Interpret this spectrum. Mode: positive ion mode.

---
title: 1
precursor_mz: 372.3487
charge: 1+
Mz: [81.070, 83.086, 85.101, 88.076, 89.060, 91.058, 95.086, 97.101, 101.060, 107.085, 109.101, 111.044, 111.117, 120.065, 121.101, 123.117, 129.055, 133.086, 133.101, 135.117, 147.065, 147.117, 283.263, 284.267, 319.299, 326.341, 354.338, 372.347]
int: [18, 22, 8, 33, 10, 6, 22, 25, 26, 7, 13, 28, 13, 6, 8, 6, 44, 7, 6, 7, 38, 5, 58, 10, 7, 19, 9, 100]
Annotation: Ion formula probably C22H46NO3+. The call may need more than this one scan. Retention 136 s.
Annotated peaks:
  m/z 372.347 precursor
  m/z 354.338 C22H44NO2+ (loss of H2O)
  m/z 326.341 C21H44NO+ (loss of CH2O2)
  m/z 319.299 C22H39O+ (loss of 2 H2O + NH3)
  m/z 283.263 C18H35O2+ (loss of C4H11NO)
  m/z 147.117 C11H15+
  m/z 135.117 C10H15+
  m/z 133.101 C10H13+
  m/z 129.055 C6H9O3+
  m/z 123.117 C9H15+
  m/z 121.101 C9H13+
  m/z 111.117 C8H15+
  m/z 111.044 C6H7O2+
  m/z 109.101 C8H13+
  m/z 107.085 C8H11+
  m/z 101.060 C5H9O2+
  m/z 97.101 C7H13+
  m/z 95.086 C7H11+
  m/z 85.101 C6H13+
  m/z 83.086 C6H11+
  m/z 81.070 C6H9+

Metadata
Instrument: Q Exactive
Run type: blank
Study: ONR RatStudy
